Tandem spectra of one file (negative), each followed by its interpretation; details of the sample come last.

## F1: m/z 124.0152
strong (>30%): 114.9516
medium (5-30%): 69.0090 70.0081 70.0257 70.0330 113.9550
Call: Reads as inorganic or metal-containing ion. Confidence 0.80.

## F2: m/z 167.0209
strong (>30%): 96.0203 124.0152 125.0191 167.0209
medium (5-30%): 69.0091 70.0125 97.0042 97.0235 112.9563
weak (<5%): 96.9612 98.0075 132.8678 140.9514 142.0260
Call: Likely Uric acid, O=c1[nH]c(=O)c2[nH]c(O)nc2[nH]1 (C5H4N4O3, [M-H]-). Confidence 0.76.
Structure candidates for C5H4N4O3 [M-H]-, most likely first: 76% Uric acid, O=c1[nH]c(=O)c2[nH]c(O)nc2[nH]1; 8% 7-oxido-3,7-dihydropurin-7-ium-2,6-dione, O=c1[nH]c2c(c(=O)[nH]1)[NH+]([O-])C=N2; 5% 2,4-dihydro-1H-pyrazolo[4,3-d]pyrimidine-3,5,7-trione, O=c1[nH]c(=O)c2[nH][nH]c(=O)c2[nH]1; 11% none of these
Peak formulas, by exact mass: 167.0209 = C5H3N4O3- precursor; 124.0152 = C4H2N3O2-; 97.0042 = C3HN2O2-; 96.0203 = C3H2N3O-; 69.0091 = C2HN2O-

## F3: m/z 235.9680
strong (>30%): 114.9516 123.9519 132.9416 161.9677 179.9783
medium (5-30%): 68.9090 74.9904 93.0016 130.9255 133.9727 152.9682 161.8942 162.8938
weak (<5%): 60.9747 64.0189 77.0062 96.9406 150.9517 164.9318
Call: Reads as inorganic or metal-containing ion. Confidence 0.65.

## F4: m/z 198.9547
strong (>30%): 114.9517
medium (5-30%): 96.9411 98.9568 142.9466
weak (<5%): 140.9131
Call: Reads as inorganic or metal-containing ion. Confidence 0.80.

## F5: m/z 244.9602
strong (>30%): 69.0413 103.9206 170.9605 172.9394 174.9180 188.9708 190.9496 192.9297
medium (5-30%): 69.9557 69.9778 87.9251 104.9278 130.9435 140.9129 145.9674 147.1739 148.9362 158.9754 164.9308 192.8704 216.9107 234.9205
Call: Reads as inorganic or metal-containing ion. Confidence 0.65.

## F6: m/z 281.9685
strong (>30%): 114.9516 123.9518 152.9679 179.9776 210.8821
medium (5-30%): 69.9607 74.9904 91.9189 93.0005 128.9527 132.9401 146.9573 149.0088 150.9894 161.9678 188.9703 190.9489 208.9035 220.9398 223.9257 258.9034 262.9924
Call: Reads as inorganic or metal-containing ion. Confidence 0.65.

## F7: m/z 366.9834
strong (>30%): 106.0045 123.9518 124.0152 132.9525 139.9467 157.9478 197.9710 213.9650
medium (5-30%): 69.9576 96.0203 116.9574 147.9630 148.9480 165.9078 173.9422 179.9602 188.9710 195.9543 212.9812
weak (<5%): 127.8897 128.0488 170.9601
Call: Reads as inorganic or metal-containing ion. Confidence 0.65.

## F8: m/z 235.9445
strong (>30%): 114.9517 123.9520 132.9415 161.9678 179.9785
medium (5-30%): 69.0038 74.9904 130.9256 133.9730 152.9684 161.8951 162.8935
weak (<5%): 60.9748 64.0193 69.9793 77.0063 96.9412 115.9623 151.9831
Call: Reads as inorganic or metal-containing ion. Confidence 0.65.

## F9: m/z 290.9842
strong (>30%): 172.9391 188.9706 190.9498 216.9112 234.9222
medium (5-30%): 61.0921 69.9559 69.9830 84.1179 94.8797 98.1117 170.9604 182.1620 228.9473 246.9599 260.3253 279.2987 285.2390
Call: Reads as inorganic or metal-containing ion. Confidence 0.65.

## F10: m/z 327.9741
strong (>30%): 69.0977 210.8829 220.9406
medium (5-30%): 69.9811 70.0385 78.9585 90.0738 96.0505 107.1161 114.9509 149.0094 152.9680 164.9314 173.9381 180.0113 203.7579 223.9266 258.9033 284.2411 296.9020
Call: Reads as inorganic or metal-containing ion. Confidence 0.65.

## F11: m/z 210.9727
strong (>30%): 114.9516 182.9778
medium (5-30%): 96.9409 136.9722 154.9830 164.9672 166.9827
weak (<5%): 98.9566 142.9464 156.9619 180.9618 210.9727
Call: Reads as inorganic or metal-containing ion. Confidence 0.80.

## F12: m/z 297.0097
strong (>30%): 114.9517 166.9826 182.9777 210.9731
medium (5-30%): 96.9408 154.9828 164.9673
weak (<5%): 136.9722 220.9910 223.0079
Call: Reads as inorganic or metal-containing ion. Confidence 0.80.

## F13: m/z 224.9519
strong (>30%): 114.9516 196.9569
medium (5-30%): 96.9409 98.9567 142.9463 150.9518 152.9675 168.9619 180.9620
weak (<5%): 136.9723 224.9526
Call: Reads as inorganic or metal-containing ion. Confidence 0.80.

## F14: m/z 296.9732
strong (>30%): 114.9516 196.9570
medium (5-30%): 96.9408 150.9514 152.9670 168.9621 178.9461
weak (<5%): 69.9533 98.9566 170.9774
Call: Reads as inorganic or metal-containing ion. Confidence 0.80.

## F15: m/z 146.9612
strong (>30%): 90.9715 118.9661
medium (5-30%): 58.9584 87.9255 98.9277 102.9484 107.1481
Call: Reads as inorganic or metal-containing ion. Confidence 0.80.

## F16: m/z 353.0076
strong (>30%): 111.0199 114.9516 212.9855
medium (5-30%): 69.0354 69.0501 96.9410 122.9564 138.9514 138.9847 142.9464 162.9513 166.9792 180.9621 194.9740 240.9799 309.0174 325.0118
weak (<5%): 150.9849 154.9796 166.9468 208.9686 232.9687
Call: Reads as inorganic or metal-containing ion. Confidence 0.80.

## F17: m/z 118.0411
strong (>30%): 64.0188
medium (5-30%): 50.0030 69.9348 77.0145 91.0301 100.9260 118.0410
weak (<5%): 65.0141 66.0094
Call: Ion C6H4N3-, likely [M-H]- of C6H5N3; structure open. Confidence 0.87.
Peak formulas, by exact mass: 118.0410 = C6H4N3- precursor; 91.0301 = C5H3N2-; 77.0145 = C4HN2-; 65.0141 = C3HN2-; 64.0188 = C4H2N-; 50.0030 = C3N-

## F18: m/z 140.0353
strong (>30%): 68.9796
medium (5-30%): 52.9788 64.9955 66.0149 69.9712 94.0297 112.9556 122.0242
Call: Best ion formula, uncertain: C6H6NO3-. Much of the strong signal is not assigned to this ion.

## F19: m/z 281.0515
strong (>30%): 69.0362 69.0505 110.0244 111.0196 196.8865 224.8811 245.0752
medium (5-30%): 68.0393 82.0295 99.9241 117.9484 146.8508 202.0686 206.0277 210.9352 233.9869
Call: Neutral losses: HCl to 245.0752.

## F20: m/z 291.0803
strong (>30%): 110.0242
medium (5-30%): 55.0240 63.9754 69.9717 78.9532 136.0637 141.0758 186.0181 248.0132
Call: Tentative formulas, best first: C14H15N2O3S- 0.10.

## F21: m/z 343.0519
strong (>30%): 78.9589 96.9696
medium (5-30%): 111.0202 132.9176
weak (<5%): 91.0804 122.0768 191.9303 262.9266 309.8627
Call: Reads as inorganic or metal-containing ion. Confidence 0.80.

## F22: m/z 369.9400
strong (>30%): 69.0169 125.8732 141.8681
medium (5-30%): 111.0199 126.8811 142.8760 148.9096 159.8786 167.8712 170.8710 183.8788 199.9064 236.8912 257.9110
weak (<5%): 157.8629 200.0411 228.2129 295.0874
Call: Reads as inorganic or metal-containing ion. Confidence 0.80.
